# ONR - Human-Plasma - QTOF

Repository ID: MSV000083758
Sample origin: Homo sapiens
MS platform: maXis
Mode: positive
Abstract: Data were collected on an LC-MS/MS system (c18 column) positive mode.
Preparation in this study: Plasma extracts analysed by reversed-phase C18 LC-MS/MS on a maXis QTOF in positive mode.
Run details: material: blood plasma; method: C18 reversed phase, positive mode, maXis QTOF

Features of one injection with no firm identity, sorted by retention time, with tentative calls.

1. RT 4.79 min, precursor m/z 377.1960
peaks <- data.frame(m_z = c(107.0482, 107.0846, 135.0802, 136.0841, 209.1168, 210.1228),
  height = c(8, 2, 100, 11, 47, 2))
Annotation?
Likely Bisphenol A bis(2,3-dihydroxypropyl) ether, CC(C)(c1ccc(OCC(O)CO)cc1)c1ccc(OCC(O)CO)cc1 (C21H28O6, [M+H]+). Class: Benzene and substituted derivatives.
Peaks:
- 209.1168: C12H17O3+ (*C(C)(C)c1ccc(OCC(O)CO)cc1)
- 135.0802: C9H11O+
- 107.0482: C7H7O+
Ranked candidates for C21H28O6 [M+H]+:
- 85% Bisphenol A bis(2,3-dihydroxypropyl) ether, CC(C)(c1ccc(OCC(O)CO)cc1)c1ccc(OCC(O)CO)cc1
- 15% other

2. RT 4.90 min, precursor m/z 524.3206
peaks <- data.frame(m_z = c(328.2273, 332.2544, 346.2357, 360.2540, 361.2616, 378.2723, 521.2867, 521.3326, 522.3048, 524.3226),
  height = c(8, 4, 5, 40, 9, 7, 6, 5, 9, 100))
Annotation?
Ion C28H46NO8+, likely [M+H]+ of C28H45NO8; structure open. A better scan would help confirm this.
Peaks:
- 524.3226: precursor
- 361.2616: C22H35NO3+•
- 360.2540: C22H34NO3+ (loss of C6H12O5)
- 346.2357: C21H32NO3+ (loss of C7H14O5)
- 328.2273: C21H30NO2+ (loss of C7H16O6)

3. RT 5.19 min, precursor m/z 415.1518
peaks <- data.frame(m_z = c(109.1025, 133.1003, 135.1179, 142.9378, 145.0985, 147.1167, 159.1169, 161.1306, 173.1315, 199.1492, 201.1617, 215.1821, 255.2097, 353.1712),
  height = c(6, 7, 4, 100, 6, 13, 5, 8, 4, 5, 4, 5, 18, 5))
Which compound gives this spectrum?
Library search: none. No formula scored well. By mass alone: 147.1167 C11H15+, 133.1003 C10H13+.

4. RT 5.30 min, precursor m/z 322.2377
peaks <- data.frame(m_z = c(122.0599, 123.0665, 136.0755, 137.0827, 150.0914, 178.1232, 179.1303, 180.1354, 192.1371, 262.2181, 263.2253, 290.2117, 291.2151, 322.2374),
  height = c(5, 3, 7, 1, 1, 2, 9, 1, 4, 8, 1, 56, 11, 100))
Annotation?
[M+H]+ of C19H31NO3; a weak lead is methyl 12-(5-hydroxy-6-methyl-2-pyridinyl)dodecanoate, COC(=O)CCCCCCCCCCCc1ccc(O)c(C)n1 or something close to it.
Peaks:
- 322.2374: precursor
- 290.2117: C18H28NO2+ (loss of CH4O)
- 192.1371: C12H18NO+ (loss of C7H14O2)
- 179.1303: C11H17NO+•
- 136.0755: C8H10NO+ (loss of C11H22O2)
- 122.0599: C7H8NO+
Ranked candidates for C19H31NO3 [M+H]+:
- 27% methyl 12-(5-hydroxy-6-methyl-2-pyridinyl)dodecanoate, COC(=O)CCCCCCCCCCCc1ccc(O)c(C)n1
- 73% other

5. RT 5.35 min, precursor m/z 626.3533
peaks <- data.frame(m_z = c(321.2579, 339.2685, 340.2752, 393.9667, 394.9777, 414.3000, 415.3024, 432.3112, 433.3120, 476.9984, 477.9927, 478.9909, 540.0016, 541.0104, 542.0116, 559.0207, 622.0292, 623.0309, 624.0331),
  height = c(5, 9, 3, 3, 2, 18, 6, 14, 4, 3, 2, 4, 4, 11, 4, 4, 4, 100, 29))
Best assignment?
Ion C32H52NO11+, likely [M+H]+ of C32H51NO11; structure open. Much of the strong signal is not assigned to this ion.

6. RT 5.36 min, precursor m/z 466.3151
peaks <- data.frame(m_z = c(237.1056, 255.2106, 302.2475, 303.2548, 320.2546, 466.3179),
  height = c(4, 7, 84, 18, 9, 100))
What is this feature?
Tentative composition C26H44NO6+. A better scan would help confirm this.
Peaks:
- 466.3179: precursor
- 303.2548: C20H33NO+•
- 302.2475: C20H32NO+ (loss of C6H12O5)
- 255.2106: C19H27+

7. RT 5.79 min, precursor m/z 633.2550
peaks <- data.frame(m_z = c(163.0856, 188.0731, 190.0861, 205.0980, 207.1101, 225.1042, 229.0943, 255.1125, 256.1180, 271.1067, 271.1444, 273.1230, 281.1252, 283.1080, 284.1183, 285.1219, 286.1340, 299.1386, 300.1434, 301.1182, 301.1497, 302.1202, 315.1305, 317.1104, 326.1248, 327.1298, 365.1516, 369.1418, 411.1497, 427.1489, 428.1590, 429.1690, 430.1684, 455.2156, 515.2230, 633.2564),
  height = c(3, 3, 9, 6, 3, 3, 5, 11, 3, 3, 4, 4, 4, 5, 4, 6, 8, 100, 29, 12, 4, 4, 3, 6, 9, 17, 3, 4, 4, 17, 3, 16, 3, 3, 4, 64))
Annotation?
Tentative composition C33H37N4O9+.
Peaks:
- 633.2564: precursor
- 429.1690: C27H25O5+
- 427.1489: C22H23N2O7+
- 411.1497: C17H23N4O8+
- 327.1298: C13H19N4O6+
- 301.1182: C16H17N2O4+
- 299.1386: C17H19N2O3+
- 286.1340: C19H16N3+
- 285.1219: C16H17N2O3+
- 284.1183: C19H14N3+
- 283.1080: C16H15N2O3+
- 273.1230: C15H17N2O3+
- 255.1125: C15H15N2O2+
- 205.0980: C11H13N2O2+
- 190.0861: C11H12NO2+

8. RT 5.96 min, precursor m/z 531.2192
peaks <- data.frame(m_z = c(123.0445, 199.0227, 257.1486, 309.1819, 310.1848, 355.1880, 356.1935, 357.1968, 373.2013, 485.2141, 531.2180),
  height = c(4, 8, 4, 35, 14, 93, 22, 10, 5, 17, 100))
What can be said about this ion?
Ion C26H36NaO10+, likely [M+Na]+ of C26H36O10; structure open.
Peaks:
- 531.2180: precursor
- 485.2141: C25H34NaO8+ (loss of CH2O2)
- 373.2013: C22H29O5+ (loss of C4H7NaO5)
- 355.1880: C20H28NaO4+ (loss of C6H8O6)
- 257.1486: C15H22NaO2+
- 199.0227: C8H7O6+
- 123.0445: C7H7O2+

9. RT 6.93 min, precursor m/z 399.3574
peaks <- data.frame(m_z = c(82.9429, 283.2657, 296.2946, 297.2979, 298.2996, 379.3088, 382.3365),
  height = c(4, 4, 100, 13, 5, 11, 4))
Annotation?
[M+H]+ of C23H46N2O3; probably pendecamaine, CCCCCCCCCCCCCCCC(=O)NCCC[N+](C)(C)CC(=O)[O-] or a near isomer. Class: Carboxylic acids and derivatives.
Peaks:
- 296.2946: C19H38NO+ (loss of C4H9NO2)
Ranked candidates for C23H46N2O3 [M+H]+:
- 80% pendecamaine, CCCCCCCCCCCCCCCC(=O)NCCC[N+](C)(C)CC(=O)[O-]
- 20% other

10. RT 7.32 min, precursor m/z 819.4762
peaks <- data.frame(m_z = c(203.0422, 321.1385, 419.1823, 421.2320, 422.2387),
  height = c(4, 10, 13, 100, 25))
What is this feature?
Tentative composition C36H78NaO14P2+.

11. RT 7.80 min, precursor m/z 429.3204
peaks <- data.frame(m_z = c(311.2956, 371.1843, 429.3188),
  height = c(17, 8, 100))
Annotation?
Tentative composition C24H45O6+. A better scan would help confirm this.
Peaks:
- 429.3188: precursor
- 311.2956: C20H39O2+ (loss of C4H6O4)

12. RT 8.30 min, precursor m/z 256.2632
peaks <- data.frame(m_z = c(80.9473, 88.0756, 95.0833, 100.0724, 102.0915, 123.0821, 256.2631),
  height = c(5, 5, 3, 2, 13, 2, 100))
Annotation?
Ion C16H34NO+, likely [M+H]+ of C16H33NO; structure open. A better scan would help confirm this.
Peaks:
- 256.2631: precursor
- 102.0915: C5H12NO+ (loss of C11H22)
- 88.0756: C4H10NO+ (loss of C12H24)
Ranked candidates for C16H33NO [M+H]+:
- 29% Palmitamide, CCCCCCCCCCCCCCCC(N)=O
- 71% other

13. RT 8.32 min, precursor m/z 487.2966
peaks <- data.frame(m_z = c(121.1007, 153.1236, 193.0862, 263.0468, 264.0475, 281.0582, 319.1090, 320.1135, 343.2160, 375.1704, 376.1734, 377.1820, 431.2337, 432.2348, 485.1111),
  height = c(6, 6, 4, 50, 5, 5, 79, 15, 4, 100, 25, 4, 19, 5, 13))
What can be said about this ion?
[M+H]+ of C29H43O4P; best candidate, uncertain: CC(C)(C)c1cc2c(c(C(C)(C)C)c1)OP(=O)(O)Oc1c(cc(C(C)(C)C)cc1C(C)(C)C)C2. Class: Organic phosphoric acids and derivatives.
Peaks:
- 431.2337: C25H36O4P+ (loss of C4H8)
- 375.1704: C21H28O4P+ (loss of C8H16)
- 319.1090: C17H20O4P+ (loss of C12H24)
- 121.1007: C9H13+
Ranked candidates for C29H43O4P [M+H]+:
- 58% CC(C)(C)c1cc2c(c(C(C)(C)C)c1)OP(=O)(O)Oc1c(cc(C(C)(C)C)cc1C(C)(C)C)C2
- 42% other

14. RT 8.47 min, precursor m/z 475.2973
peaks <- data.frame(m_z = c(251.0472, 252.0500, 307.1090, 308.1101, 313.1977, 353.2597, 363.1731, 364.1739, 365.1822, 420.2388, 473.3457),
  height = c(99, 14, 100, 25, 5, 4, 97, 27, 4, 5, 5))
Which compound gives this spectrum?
Ion C28H44O4P+, likely [M+H]+ of C28H43O4P; structure open. Class: Organic phosphoric acids and derivatives.
Peaks:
- 363.1731: C20H28O4P+ (loss of C8H16)
- 307.1090: C16H20O4P+ (loss of C12H24)
Ranked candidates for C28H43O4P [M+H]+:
- 30% bis(2,4-ditert-butylphenyl) hydrogen phosphate, CC(C)(C)c1ccc(OP(=O)(O)Oc2ccc(C(C)(C)C)cc2C(C)(C)C)c(C(C)(C)C)c1
- 7% bis(2,6-ditert-butylphenyl) hydrogen phosphate, CC(C)(C)c1cccc(C(C)(C)C)c1OP(=O)(O)Oc1c(C(C)(C)C)cccc1C(C)(C)C
- 4% CC(C)(C)CC(C)(C)c1ccc(OP(=O)(O)Oc2ccc(C(C)(C)CC(C)(C)C)cc2)cc1
- 3% bis(3,5-ditert-butylphenyl) hydrogen phosphate, CC(C)(C)c1cc(OP(=O)(O)Oc2cc(C(C)(C)C)cc(C(C)(C)C)c2)cc(C(C)(C)C)c1
- 56% other

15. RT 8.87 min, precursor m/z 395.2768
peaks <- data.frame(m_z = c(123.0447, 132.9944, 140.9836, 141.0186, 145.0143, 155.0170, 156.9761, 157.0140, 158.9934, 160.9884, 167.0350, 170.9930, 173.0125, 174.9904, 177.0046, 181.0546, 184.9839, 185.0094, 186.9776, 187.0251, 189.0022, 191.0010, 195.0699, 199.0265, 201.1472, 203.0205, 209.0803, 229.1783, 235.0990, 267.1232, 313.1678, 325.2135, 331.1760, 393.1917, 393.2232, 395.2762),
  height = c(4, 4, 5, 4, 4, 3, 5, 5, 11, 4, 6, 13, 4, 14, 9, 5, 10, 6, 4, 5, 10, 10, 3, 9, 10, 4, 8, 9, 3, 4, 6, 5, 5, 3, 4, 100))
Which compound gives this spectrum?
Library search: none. No formula scored well. By mass alone: 141.0186 C6H5O4+, 123.0447 C7H7O2+.

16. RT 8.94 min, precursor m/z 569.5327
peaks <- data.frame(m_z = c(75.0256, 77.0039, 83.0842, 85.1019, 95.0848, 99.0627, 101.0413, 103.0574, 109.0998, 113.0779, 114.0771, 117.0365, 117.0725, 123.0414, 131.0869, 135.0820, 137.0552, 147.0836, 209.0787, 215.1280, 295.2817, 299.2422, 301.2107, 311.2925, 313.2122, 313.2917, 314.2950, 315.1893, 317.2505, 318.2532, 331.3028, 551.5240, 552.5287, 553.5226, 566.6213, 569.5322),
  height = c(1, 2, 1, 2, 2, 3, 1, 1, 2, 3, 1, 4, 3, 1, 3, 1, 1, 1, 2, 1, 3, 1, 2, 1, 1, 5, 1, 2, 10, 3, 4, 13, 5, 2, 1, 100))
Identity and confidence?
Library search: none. Candidate ion formulas, none certain: C36H73O2S+ 0.10. Mass differences fit H2O to 551.5240. By mass alone: 95.0848 C7H11+, 85.1019 C6H13+, 83.0842 C6H11+.
